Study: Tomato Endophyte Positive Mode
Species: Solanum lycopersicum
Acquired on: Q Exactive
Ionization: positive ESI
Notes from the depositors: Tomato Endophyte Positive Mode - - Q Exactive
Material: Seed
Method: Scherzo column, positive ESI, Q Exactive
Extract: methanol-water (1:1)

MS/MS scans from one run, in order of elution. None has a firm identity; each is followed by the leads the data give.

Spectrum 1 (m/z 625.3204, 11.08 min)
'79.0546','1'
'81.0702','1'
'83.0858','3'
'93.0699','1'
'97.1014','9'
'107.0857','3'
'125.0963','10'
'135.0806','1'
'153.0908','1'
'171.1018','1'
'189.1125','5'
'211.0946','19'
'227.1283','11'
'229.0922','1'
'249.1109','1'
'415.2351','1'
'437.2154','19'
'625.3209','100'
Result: Ion formula probably C30H50NaO12+.
Assigned peaks: 79.0546 C6H7+ | 81.0702 C6H9+ | 83.0858 C6H11+ | 97.1014 C7H13+ | 107.0857 C8H11+ | 125.0963 C8H13O+ | 135.0806 C9H11O+ | 153.0908 C9H13O2+ | 171.1018 C9H15O3+ | 189.1125 C9H17O4+ | 211.0946 C9H16NaO4+ | 227.1283 C12H19O4+ | 437.2154 C21H34NaO8+ | 625.3209 C30H50NaO12+ precursor

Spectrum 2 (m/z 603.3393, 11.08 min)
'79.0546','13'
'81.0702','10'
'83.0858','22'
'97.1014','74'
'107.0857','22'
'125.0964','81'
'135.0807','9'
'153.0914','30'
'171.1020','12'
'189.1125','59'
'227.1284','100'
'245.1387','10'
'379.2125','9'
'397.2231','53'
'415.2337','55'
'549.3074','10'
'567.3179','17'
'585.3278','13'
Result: Ion formula probably C30H51O12+.
Assigned peaks: 79.0546 C6H7+ | 81.0702 C6H9+ | 83.0858 C6H11+ | 97.1014 C7H13+ | 107.0857 C8H11+ | 125.0964 C8H13O+ | 135.0807 C9H11O+ | 153.0914 C9H13O2+ | 171.1020 C9H15O3+ | 189.1125 C9H17O4+ | 227.1284 C12H19O4+ | 245.1387 C12H21O5+ | 379.2125 C21H31O6+ | 397.2231 C21H33O7+ | 415.2337 C21H35O8+ | 549.3074 C30H45O9+ | 567.3179 C30H47O10+ | 585.3278 C30H49O11+

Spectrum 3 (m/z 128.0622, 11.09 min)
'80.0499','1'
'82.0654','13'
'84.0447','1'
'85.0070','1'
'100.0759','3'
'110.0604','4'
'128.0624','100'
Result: No annotation.

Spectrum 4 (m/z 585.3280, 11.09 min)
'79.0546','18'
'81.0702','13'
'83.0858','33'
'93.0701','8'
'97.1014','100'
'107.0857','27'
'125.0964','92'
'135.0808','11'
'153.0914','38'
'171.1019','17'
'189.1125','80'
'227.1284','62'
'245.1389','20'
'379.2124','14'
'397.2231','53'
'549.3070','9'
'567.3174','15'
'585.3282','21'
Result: Ion formula probably C30H49O11+.
Assigned peaks: 79.0546 C6H7+ | 81.0702 C6H9+ | 83.0858 C6H11+ | 93.0701 C7H9+ | 97.1014 C7H13+ | 107.0857 C8H11+ | 125.0964 C8H13O+ | 135.0808 C9H11O+ | 153.0914 C9H13O2+ | 171.1019 C9H15O3+ | 189.1125 C9H17O4+ | 227.1284 C12H19O4+ | 245.1389 C12H21O5+ | 379.2124 C21H31O6+ | 397.2231 C21H33O7+ | 549.3070 C30H45O9+ | 567.3174 C30H47O10+ | 585.3282 C30H49O11+ precursor

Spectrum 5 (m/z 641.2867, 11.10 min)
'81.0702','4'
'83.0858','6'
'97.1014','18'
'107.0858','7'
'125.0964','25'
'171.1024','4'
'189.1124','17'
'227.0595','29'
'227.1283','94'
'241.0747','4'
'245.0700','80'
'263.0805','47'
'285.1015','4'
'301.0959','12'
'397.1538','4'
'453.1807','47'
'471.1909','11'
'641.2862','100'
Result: Small ions: 125.0964 C8H13O+, 107.0858 C8H11+, 97.1014 C7H13+, 83.0858 C6H11+.

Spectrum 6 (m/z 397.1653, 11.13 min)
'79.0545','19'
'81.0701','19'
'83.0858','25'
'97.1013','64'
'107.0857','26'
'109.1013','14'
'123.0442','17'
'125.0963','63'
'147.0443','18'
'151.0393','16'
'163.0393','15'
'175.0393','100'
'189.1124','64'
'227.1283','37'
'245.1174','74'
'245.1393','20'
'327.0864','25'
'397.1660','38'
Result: Ion formula probably C23H25O6+. (p = 0.56).
Assigned peaks: 79.0545 C6H7+ | 81.0701 C6H9+ | 83.0858 C6H11+ | 97.1013 C7H13+ | 107.0857 C8H11+ | 109.1013 C8H13+ | 123.0442 C7H7O2+ | 125.0963 C8H13O+ | 147.0443 C9H7O2+ | 151.0393 C8H7O3+ | 163.0393 C9H7O3+ | 175.0393 C10H7O3+ | 189.1124 C9H17O4+ | 227.1283 C12H19O4+ | 245.1174 C15H17O3+ | 327.0864 C18H15O6+ | 397.1660 C23H25O6+ precursor

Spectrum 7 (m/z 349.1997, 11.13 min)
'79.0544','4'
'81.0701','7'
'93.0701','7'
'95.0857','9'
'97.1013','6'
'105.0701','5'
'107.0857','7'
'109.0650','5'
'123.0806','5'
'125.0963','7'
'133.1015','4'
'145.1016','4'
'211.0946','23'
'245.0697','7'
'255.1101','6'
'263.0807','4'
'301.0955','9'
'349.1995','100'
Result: Ion formula probably C20H29O5+. Possibly formed in the source. (p = 0.73).
Assigned peaks: 79.0544 C6H7+ | 81.0701 C6H9+ | 93.0701 C7H9+ | 95.0857 C7H11+ | 97.1013 C7H13+ | 105.0701 C8H9+ | 107.0857 C8H11+ | 109.0650 C7H9O+ | 123.0806 C8H11O+ | 125.0963 C8H13O+ | 133.1015 C10H13+ | 145.1016 C11H13+ | 349.1995 C20H29O5+ precursor

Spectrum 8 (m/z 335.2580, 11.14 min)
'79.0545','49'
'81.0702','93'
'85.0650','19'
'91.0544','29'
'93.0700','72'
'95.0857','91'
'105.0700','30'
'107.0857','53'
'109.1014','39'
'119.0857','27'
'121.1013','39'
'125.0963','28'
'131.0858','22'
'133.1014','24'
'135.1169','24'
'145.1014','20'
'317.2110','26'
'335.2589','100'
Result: Tentatively the lipid MG 18:3 (C21H36O4, [M+H-H2O]+). (p = 0.67).
Assigned peaks: 79.0545 C6H7+ | 81.0702 C6H9+ | 85.0650 C5H9O+ | 91.0544 C7H7+ | 93.0700 C7H9+ | 95.0857 C7H11+ | 105.0700 C8H9+ | 107.0857 C8H11+ | 109.1014 C8H13+ | 119.0857 C9H11+ | 121.1013 C9H13+ | 125.0963 C8H13O+ | 131.0858 C10H11+ | 133.1014 C10H13+ | 135.1169 C10H15+ | 145.1014 C11H13+ | 335.2589 C21H35O3+ precursor

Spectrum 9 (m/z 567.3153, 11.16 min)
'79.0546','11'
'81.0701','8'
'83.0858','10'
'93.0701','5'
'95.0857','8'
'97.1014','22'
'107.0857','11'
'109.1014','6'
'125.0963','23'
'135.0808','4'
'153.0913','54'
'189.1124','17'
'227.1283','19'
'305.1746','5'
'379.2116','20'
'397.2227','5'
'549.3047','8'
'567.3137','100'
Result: Candidate ion formulas, none certain: C30H47O10+ 0.75. If C30H47O10+: peaks explained: 549.3047 C30H45O9+, 397.2227 C21H33O7+, 379.2116 C21H31O6+, 305.1746 C18H25O4+, 227.1283 C12H19O4+, 189.1124 C9H17O4+, 153.0913 C9H13O2+, 135.0808 C9H11O+, 125.0963 C8H13O+, 109.1014 C8H13+, 107.0857 C8H11+, 97.1014 C7H13+, 95.0857 C7H11+, 93.0701 C7H9+, 83.0858 C6H11+, 81.0701 C6H9+, 79.0546 C6H7+. Neutral losses: H2O to 549.3047.

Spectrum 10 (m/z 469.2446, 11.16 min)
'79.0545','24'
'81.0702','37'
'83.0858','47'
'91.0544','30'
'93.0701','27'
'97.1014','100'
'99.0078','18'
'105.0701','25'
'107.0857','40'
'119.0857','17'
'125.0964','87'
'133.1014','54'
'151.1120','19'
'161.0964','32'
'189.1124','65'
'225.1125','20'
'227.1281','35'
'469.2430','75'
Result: Ion formula probably C24H37O9+. (p = 0.57).
Assigned peaks: 79.0545 C6H7+ | 81.0702 C6H9+ | 83.0858 C6H11+ | 91.0544 C7H7+ | 93.0701 C7H9+ | 97.1014 C7H13+ | 99.0078 C4H3O3+ | 105.0701 C8H9+ | 107.0857 C8H11+ | 119.0857 C9H11+ | 125.0964 C8H13O+ | 133.1014 C10H13+ | 151.1120 C10H15O+ | 161.0964 C11H13O+ | 189.1124 C9H17O4+ | 225.1125 C12H17O4+ | 227.1281 C12H19O4+ | 469.2430 C24H37O9+ precursor

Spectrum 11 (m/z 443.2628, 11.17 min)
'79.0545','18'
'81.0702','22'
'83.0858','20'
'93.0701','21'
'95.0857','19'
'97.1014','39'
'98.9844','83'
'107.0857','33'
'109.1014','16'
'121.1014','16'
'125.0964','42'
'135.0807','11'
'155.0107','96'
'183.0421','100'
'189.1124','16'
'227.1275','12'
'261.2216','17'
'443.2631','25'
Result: Ion formula probably C23H39O8+. This scan alone may not settle the call. (p = 0.81).
Assigned peaks: 79.0545 C6H7+ | 81.0702 C6H9+ | 83.0858 C6H11+ | 93.0701 C7H9+ | 95.0857 C7H11+ | 97.1014 C7H13+ | 107.0857 C8H11+ | 109.1014 C8H13+ | 121.1014 C9H13+ | 125.0964 C8H13O+ | 135.0807 C9H11O+ | 189.1124 C9H17O4+ | 227.1275 C12H19O4+ | 261.2216 C18H29O+ | 443.2631 C23H39O8+ precursor

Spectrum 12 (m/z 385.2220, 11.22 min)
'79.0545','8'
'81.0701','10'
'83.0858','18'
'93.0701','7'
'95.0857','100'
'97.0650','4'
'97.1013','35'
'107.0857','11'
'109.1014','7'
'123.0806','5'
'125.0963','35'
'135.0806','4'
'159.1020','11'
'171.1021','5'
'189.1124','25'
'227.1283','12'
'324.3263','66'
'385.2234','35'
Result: Small ions: 159.1020 C8H15O3+, 125.0963 C8H13O+, 109.1014 C8H13+, 107.0857 C8H11+, 97.1013 C7H13+, 95.0857 C7H11+, 93.0701 C7H9+, 83.0858 C6H11+, 81.0701 C6H9+, 79.0545 C6H7+.

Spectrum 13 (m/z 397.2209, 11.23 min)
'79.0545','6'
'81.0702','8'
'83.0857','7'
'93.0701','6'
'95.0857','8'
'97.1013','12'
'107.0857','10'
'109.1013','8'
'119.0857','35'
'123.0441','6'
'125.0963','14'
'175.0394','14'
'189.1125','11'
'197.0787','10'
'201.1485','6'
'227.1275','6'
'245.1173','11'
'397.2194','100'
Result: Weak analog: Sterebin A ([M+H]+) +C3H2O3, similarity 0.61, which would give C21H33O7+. Candidate ion formulas, none certain: C21H33O7+ 0.13. Small ions: 125.0963 C8H13O+, 123.0441 C7H7O2+, 119.0857 C9H11+, 109.1013 C8H13+, 107.0857 C8H11+, 97.1013 C7H13+, 95.0857 C7H11+, 93.0701 C7H9+, 83.0857 C6H11+, 81.0702 C6H9+, 79.0545 C6H7+.

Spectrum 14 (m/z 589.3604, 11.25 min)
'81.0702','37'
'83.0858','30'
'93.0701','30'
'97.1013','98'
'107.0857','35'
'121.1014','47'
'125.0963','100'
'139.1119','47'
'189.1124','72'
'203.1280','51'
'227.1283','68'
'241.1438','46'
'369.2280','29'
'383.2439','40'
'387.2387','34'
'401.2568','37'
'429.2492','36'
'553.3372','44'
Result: Ion formula probably C30H53O11+.
Assigned peaks: 81.0702 C6H9+ | 83.0858 C6H11+ | 93.0701 C7H9+ | 97.1013 C7H13+ | 107.0857 C8H11+ | 121.1014 C9H13+ | 125.0963 C8H13O+ | 139.1119 C9H15O+ | 189.1124 C9H17O4+ | 203.1280 C10H19O4+ | 227.1283 C12H19O4+ | 241.1438 C13H21O4+ | 369.2280 C20H33O6+ | 383.2439 C21H35O6+ | 387.2387 C20H35O7+ | 429.2492 C22H37O8+ | 553.3372 C30H49O9+

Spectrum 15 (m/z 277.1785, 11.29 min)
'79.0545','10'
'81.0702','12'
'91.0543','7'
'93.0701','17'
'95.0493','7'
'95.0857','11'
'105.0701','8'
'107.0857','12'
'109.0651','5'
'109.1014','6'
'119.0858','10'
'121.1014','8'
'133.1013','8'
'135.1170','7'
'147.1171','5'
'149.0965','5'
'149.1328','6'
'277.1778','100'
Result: Small ions: 149.1328 C11H17+, 149.0965 C10H13O+, 147.1171 C11H15+, 135.1170 C10H15+, 133.1013 C10H13+, 121.1014 C9H13+, 119.0858 C9H11+, 109.1014 C8H13+, 109.0651 C7H9O+, 107.0857 C8H11+, 105.0701 C8H9+, 95.0857 C7H11+, 95.0493 C6H7O+, 93.0701 C7H9+, 91.0543 C7H7+, 81.0702 C6H9+, 79.0545 C6H7+.

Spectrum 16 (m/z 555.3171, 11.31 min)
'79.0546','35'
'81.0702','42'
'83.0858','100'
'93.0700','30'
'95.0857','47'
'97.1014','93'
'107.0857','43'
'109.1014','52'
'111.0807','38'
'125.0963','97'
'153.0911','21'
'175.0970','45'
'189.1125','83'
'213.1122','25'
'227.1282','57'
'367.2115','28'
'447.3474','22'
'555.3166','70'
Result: Ion formula probably C30H43N4O6+. This ion alone may not settle the call. (p = 0.65).
Assigned peaks: 79.0546 C6H7+ | 81.0702 C6H9+ | 83.0858 C6H11+ | 93.0700 C7H9+ | 95.0857 C7H11+ | 97.1014 C7H13+ | 107.0857 C8H11+ | 109.1014 C8H13+ | 111.0807 C7H11O+ | 125.0963 C8H13O+ | 153.0911 C9H13O2+ | 175.0970 C8H15O4+ | 189.1125 C9H17O4+ | 213.1122 C11H17O4+ | 227.1282 C12H19O4+ | 367.2115 C20H31O6+ | 555.3166 C30H43N4O6+ precursor

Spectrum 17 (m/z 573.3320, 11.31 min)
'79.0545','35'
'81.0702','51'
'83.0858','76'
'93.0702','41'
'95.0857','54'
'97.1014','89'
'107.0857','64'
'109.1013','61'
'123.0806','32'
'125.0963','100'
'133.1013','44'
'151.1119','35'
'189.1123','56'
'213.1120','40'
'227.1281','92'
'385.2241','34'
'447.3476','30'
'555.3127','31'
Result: Candidate ion formulas, none certain: C35H45N2O5+ 0.25. Small ions: 151.1119 C10H15O+, 133.1013 C10H13+, 125.0963 C8H13O+, 123.0806 C8H11O+, 109.1013 C8H13+, 107.0857 C8H11+, 97.1014 C7H13+, 95.0857 C7H11+, 93.0702 C7H9+, 83.0858 C6H11+, 81.0702 C6H9+, 79.0545 C6H7+.

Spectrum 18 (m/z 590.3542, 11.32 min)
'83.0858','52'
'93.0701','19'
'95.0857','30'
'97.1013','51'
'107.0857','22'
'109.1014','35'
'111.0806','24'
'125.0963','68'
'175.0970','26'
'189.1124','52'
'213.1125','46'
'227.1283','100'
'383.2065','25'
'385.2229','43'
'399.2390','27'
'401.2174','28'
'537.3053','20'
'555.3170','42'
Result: Candidate ion formulas, none certain: C29H52NO11+ 0.79. If C29H52NO11+: main product ions: 555.3170 C29H47O10+, 537.3053 C29H45O9+, 401.2174 C20H33O8+, 399.2390 C21H35O7+, 385.2229 C20H33O7+, 383.2065 C20H31O7+, 227.1283 C12H19O4+, 213.1125 C11H17O4+, 189.1124 C9H17O4+, 175.0970 C8H15O4+, 125.0963 C8H13O+, 111.0806 C7H11O+, 109.1014 C8H13+, 107.0857 C8H11+, 97.1013 C7H13+, 95.0857 C7H11+, 93.0701 C7H9+, 83.0858 C6H11+. Neutral losses: H2O + NH3 to 555.3170.

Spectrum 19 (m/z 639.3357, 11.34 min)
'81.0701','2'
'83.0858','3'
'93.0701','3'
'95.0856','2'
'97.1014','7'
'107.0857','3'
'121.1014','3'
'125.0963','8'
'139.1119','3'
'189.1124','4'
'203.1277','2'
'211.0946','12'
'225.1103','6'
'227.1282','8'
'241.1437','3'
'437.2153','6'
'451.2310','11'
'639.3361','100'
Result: Ion formula probably C31H52NaO12+.
Assigned peaks: 81.0701 C6H9+ | 83.0858 C6H11+ | 93.0701 C7H9+ | 95.0856 C7H11+ | 97.1014 C7H13+ | 107.0857 C8H11+ | 121.1014 C9H13+ | 125.0963 C8H13O+ | 139.1119 C9H15O+ | 189.1124 C9H17O4+ | 203.1277 C10H19O4+ | 211.0946 C9H16NaO4+ | 225.1103 C10H18NaO4+ | 227.1282 C12H19O4+ | 241.1437 C13H21O4+ | 437.2153 C21H34NaO8+ | 451.2310 C22H36NaO8+ | 639.3361 C31H52NaO12+ precursor

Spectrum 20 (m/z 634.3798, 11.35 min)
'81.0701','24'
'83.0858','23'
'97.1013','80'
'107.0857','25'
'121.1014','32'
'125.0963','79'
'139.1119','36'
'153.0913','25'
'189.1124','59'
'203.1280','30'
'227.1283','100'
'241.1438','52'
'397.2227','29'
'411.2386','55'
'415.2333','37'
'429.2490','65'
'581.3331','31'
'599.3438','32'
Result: Ion formula probably C31H56NO12+.
Assigned peaks: 81.0701 C6H9+ | 83.0858 C6H11+ | 97.1013 C7H13+ | 107.0857 C8H11+ | 121.1014 C9H13+ | 125.0963 C8H13O+ | 139.1119 C9H15O+ | 153.0913 C9H13O2+ | 189.1124 C9H17O4+ | 203.1280 C10H19O4+ | 227.1283 C12H19O4+ | 241.1438 C13H21O4+ | 397.2227 C21H33O7+ | 411.2386 C22H35O7+ | 415.2333 C21H35O8+ | 429.2490 C22H37O8+ | 581.3331 C31H49O10+ | 599.3438 C31H51O11+

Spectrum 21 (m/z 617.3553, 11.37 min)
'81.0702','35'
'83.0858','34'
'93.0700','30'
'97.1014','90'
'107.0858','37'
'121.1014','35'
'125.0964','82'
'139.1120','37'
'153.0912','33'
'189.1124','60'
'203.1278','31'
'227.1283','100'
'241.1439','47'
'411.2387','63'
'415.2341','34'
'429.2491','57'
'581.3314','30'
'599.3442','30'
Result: Ion formula probably C31H53O12+.
Assigned peaks: 81.0702 C6H9+ | 83.0858 C6H11+ | 93.0700 C7H9+ | 97.1014 C7H13+ | 107.0858 C8H11+ | 121.1014 C9H13+ | 125.0964 C8H13O+ | 139.1120 C9H15O+ | 153.0912 C9H13O2+ | 189.1124 C9H17O4+ | 203.1278 C10H19O4+ | 227.1283 C12H19O4+ | 241.1439 C13H21O4+ | 411.2387 C22H35O7+ | 415.2341 C21H35O8+ | 429.2491 C22H37O8+ | 581.3314 C31H49O10+ | 599.3442 C31H51O11+

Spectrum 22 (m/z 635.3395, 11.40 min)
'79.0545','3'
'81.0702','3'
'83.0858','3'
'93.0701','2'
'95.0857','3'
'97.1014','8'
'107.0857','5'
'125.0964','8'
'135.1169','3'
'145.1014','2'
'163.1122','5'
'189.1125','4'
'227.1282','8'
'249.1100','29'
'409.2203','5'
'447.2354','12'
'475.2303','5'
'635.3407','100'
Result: Ion formula probably C32H52NaO11+. This ion alone may not settle the call. (p = 0.75).
Assigned peaks: 79.0545 C6H7+ | 81.0702 C6H9+ | 83.0858 C6H11+ | 93.0701 C7H9+ | 95.0857 C7H11+ | 97.1014 C7H13+ | 107.0857 C8H11+ | 125.0964 C8H13O+ | 135.1169 C10H15+ | 145.1014 C11H13+ | 163.1122 C11H15O+ | 189.1125 C9H17O4+ | 227.1282 C12H19O4+ | 249.1100 C12H18NaO4+ | 409.2203 C20H34NaO7+ | 447.2354 C23H36NaO7+ | 475.2303 C24H36NaO8+ | 635.3407 C32H52NaO11+ precursor

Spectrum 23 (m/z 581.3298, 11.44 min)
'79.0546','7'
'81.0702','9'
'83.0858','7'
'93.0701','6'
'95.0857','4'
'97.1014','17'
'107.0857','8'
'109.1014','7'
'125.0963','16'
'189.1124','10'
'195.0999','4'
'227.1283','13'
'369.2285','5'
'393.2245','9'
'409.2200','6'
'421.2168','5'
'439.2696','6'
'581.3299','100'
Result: Ion formula probably C29H50NaO10+.
Assigned peaks: 79.0546 C6H7+ | 81.0702 C6H9+ | 83.0858 C6H11+ | 93.0701 C7H9+ | 95.0857 C7H11+ | 97.1014 C7H13+ | 107.0857 C8H11+ | 109.1014 C8H13+ | 125.0963 C8H13O+ | 189.1124 C9H17O4+ | 195.0999 C9H16NaO3+ | 227.1283 C12H19O4+ | 369.2285 C20H33O6+ | 393.2245 C20H34NaO6+ | 409.2200 C20H34NaO7+ | 439.2696 C24H39O7+ | 581.3299 C29H50NaO10+ precursor

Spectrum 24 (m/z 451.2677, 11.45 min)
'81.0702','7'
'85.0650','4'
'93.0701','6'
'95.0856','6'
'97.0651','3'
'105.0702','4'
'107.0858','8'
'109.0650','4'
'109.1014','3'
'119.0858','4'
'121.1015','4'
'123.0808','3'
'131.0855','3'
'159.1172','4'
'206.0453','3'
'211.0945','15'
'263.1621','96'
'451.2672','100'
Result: Small ions: 107.0858 C8H11+, 95.0856 C7H11+, 93.0701 C7H9+, 81.0702 C6H9+.

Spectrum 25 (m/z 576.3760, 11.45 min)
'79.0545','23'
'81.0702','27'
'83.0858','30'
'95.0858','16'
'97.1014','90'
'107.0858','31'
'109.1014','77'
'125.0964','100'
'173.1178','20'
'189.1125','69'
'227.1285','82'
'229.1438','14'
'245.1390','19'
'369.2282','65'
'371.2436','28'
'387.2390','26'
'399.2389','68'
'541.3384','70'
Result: Ion formula probably C29H54NO10+.
Assigned peaks: 79.0545 C6H7+ | 81.0702 C6H9+ | 83.0858 C6H11+ | 95.0858 C7H11+ | 97.1014 C7H13+ | 107.0858 C8H11+ | 109.1014 C8H13+ | 125.0964 C8H13O+ | 173.1178 C9H17O3+ | 189.1125 C9H17O4+ | 227.1285 C12H19O4+ | 229.1438 C12H21O4+ | 245.1390 C12H21O5+ | 369.2282 C20H33O6+ | 371.2436 C20H35O6+ | 387.2390 C20H35O7+ | 399.2389 C21H35O7+ | 541.3384 C29H49O9+
